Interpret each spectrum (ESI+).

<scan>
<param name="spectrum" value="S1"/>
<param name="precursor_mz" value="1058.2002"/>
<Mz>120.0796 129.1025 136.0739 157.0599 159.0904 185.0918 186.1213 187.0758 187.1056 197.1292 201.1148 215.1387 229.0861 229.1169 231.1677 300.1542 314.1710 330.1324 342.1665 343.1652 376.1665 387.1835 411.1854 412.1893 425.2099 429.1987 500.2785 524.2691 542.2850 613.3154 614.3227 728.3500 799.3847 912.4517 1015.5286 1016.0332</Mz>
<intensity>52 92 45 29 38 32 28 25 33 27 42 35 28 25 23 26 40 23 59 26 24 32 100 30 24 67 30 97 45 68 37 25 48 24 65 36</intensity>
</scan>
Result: Low-mass fragments fit 157.0599 C6H9N2O3+. RT = 378 s

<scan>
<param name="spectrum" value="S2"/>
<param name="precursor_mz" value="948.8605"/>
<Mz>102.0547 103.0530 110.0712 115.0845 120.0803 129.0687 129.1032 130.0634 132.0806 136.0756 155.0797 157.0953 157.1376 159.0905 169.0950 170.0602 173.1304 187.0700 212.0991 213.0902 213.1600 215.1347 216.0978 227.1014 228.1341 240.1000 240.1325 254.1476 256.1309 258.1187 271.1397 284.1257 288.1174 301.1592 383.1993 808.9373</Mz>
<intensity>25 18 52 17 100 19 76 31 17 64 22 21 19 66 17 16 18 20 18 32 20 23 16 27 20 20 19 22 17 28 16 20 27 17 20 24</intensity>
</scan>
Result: Low-mass fragments fit 159.0905 C10H11N2+, 132.0806 C9H10N+, 102.0547 C4H8NO2+. Possible markers: 159.0905 (tryptophan immonium). RT = 424 s

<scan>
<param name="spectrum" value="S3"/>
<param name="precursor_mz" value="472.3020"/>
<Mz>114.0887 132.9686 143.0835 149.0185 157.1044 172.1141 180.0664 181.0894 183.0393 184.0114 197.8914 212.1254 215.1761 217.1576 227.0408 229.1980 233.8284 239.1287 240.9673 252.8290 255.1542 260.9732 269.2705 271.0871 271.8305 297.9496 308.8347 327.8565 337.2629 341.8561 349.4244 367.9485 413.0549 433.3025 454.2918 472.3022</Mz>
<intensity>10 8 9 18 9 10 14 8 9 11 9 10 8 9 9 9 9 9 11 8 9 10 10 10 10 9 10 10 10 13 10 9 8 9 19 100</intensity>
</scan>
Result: The ion is C26H43NNaO5+. This scan alone may not settle the call. RT = 424 s

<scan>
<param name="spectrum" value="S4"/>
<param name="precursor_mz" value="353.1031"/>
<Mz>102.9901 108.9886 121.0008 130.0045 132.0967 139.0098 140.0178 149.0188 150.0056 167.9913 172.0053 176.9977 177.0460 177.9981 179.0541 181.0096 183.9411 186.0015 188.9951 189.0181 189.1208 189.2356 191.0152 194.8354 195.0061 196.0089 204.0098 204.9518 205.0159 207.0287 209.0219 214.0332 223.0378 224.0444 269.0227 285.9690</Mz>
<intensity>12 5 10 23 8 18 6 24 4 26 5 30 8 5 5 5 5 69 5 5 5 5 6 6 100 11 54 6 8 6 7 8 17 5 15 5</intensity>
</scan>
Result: Unassigned. RT = 407 s

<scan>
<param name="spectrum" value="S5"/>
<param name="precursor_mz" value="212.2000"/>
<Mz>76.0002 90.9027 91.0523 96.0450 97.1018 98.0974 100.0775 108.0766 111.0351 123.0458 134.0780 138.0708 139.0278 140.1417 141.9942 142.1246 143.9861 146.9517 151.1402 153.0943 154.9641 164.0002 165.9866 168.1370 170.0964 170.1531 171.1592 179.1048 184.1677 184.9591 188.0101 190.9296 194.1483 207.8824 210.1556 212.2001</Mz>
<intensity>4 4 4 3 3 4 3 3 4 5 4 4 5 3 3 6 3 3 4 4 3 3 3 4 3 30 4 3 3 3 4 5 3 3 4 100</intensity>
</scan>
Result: Ion C13H26NO+, likely [M+H]+ of C13H25NO; structure open. RT = 426 s

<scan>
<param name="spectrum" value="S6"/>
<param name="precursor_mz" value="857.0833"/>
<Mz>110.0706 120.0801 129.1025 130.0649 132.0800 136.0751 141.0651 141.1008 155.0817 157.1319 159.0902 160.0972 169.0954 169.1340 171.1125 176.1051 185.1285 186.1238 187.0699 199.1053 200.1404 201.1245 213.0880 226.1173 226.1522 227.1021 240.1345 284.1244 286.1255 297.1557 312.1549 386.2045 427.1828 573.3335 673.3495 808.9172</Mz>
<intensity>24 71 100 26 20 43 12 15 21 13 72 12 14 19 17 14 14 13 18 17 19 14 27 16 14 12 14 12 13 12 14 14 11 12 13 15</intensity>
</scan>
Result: Low-mass fragments fit 169.1340 C9H17N2O+, 160.0972 C7H14NO3+, 141.0651 C6H9N2O2+, 132.0800 C9H10N+, 130.0649 C9H8N+. Possible markers: 130.0649 (indole methylene). RT = 422 s

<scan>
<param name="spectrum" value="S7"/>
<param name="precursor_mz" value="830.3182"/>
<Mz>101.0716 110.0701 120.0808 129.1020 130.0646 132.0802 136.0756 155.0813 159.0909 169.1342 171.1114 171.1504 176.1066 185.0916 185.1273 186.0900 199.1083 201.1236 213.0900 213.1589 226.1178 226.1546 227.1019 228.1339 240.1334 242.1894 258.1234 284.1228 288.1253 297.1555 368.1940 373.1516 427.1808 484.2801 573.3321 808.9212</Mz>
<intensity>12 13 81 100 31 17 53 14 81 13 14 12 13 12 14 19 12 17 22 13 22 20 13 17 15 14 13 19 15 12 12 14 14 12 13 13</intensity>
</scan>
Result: Low-mass fragments fit 169.1342 C9H17N2O+, 159.0909 C10H11N2+, 132.0802 C9H10N+, 130.0646 C9H8N+, 101.0716 C4H9N2O+. Possible markers: 159.0909 (tryptophan immonium), 130.0646 (indole methylene). RT = 422 s

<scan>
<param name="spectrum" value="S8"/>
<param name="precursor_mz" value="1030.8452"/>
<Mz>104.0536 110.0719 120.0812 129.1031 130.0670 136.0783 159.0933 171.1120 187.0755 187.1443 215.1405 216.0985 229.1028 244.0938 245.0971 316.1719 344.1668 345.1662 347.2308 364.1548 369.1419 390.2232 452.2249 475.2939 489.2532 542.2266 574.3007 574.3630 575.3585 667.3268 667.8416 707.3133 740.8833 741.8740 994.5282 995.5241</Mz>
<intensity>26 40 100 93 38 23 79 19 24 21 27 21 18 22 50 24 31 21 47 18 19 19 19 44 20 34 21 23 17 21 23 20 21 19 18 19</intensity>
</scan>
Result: No confident match or formula. RT = 416 s

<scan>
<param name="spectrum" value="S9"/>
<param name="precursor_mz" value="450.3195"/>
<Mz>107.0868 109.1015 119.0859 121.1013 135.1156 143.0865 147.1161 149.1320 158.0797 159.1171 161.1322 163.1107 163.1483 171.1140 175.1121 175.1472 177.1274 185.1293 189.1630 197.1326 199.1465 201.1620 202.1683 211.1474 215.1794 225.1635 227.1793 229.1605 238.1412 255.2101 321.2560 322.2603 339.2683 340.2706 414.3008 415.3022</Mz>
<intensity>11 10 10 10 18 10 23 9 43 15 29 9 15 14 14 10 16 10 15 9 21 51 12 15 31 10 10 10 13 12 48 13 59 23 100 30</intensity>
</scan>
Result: [M+H]+ of C26H43NO5; best candidate, uncertain: Glycoursodeoxycholic acid, CC(CCC(=O)NCC(=O)O)C1CCC2C3C(O)CC4CC(O)CCC4(C)C3CCC12C. Likely class: Steroids and steroid derivatives. Estimated probability 0.67. RT = 423 s.
Annotated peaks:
- 414.3008 C26H40NO3+ (loss of 2 H2O)
- 339.2683 C24H35O+
- 321.2560 C24H33+
- 255.2101 C19H27+
- 227.1793 C17H23+
- 225.1635 C17H21+
- 215.1794 C16H23+
- 211.1474 C16H19+
- 201.1620 C15H21+
- 199.1465 C15H19+
- 197.1326 C15H17+
- 189.1630 C14H21+
- 177.1274 C12H17O+
- 175.1472 C13H19+
- 175.1121 C12H15O+
- 163.1483 C12H19+
- 163.1107 C11H15O+
- 161.1322 C12H17+
- 159.1171 C12H15+
- 158.0797 C7H12NO3+
- 149.1320 C11H17+
- 147.1161 C11H15+
- 135.1156 C10H15+
- 121.1013 C9H13+
- 119.0859 C9H11+
- 109.1015 C8H13+
Possible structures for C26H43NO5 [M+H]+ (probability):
- Glycoursodeoxycholic acid, CC(CCC(=O)NCC(=O)O)C1CCC2C3C(O)CC4CC(O)CCC4(C)C3CCC12C: 0.67
- glycodeoxycholic acid, CC(CCC(=O)NCC(=O)O)C1CCC2C3CCC4CC(O)CCC4(C)C3CC(O)C12C: 0.03
- other: 0.30

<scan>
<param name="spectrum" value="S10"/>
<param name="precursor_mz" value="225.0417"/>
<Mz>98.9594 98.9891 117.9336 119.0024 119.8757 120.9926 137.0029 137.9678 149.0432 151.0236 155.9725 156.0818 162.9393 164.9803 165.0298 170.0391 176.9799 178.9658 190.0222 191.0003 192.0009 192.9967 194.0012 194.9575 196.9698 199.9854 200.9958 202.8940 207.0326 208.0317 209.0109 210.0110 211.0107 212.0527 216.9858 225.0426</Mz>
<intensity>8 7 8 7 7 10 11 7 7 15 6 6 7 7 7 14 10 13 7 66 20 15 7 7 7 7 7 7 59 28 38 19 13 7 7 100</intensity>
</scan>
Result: Tentative composition C10H10ClN2O2+. RT = 389 s

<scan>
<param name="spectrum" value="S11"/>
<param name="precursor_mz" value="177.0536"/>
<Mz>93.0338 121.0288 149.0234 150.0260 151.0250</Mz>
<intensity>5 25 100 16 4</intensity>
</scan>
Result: The ion is C10H9O3+. This scan alone may not settle the call. Estimated probability 0.98. RT = 404 s.
Annotated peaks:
- 149.0234 C8H5O3+ (loss of C2H4)
- 121.0288 C7H5O2+ (loss of C3H4O)
- 93.0338 C6H5O+ (loss of C4H4O2)
Possible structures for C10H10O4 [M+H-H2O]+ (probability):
- Monoethyl phthalate, CCOC(=O)c1ccccc1C(=O)O: 0.32
- other: 0.68

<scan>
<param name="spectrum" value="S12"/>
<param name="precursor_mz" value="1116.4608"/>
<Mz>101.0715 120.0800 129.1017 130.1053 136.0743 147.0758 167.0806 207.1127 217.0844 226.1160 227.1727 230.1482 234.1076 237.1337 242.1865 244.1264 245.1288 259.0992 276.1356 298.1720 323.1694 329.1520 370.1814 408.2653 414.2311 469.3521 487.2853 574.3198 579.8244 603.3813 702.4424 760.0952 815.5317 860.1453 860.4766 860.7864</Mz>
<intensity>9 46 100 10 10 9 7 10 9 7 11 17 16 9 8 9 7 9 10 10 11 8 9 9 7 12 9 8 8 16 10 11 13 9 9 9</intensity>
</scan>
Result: Low-mass fragments fit 147.0758 C5H11N2O3+, 101.0715 C4H9N2O+. RT = 386 s

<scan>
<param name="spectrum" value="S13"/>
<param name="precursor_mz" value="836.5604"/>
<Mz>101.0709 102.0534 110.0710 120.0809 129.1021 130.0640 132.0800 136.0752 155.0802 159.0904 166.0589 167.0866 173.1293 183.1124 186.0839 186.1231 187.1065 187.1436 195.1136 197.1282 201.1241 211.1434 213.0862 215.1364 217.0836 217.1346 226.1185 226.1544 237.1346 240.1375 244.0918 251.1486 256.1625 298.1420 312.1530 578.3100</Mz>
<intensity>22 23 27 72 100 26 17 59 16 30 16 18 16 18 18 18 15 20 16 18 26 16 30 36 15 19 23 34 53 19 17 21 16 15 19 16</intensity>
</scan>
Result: Low-mass fragments fit 132.0800 C9H10N+, 101.0709 C4H9N2O+. RT = 386 s

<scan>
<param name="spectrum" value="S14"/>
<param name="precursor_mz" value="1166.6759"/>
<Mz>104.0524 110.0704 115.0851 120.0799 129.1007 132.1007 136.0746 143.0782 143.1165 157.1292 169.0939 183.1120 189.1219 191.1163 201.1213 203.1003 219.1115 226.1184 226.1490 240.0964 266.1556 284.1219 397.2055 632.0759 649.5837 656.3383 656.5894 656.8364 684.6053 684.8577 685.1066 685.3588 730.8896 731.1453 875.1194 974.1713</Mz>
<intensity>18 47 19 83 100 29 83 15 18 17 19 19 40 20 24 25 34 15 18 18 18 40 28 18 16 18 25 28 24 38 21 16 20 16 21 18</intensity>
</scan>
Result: Low-mass fragments fit 110.0704 C5H8N3+. Possible markers: 110.0704 (histidine immonium). RT = 396 s

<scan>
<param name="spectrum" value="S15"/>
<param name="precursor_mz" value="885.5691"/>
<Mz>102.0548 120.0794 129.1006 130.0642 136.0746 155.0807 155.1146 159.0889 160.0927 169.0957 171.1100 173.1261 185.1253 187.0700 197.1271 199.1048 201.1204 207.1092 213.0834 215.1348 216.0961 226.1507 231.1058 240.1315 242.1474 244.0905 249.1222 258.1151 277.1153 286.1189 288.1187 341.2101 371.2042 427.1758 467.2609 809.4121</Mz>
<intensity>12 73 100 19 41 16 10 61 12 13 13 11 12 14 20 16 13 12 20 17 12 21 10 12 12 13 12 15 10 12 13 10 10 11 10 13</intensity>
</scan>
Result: Low-mass fragments fit 130.0642 C9H8N+, 102.0548 C4H8NO2+. Possible markers: 130.0642 (indole methylene). RT = 420 s

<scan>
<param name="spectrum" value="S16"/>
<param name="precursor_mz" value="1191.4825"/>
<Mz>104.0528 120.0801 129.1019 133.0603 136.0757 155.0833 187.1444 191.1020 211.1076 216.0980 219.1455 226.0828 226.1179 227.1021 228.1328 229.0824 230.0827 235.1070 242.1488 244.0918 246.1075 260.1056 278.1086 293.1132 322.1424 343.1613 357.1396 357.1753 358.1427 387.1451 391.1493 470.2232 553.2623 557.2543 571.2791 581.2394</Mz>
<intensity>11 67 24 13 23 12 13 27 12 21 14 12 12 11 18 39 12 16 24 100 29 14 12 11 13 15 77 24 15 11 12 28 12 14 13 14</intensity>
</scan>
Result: Low-mass fragments fit 136.0757 C8H10NO+. Possible markers: 136.0757 (tyrosine immonium). RT = 421 s

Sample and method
Organism or sample type: Homo sapiens
Acquired on: maXis
Study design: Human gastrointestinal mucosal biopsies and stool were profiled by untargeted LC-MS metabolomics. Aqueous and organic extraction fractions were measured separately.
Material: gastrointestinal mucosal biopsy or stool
Method: aqueous extract, maXis
Project: Human dataset
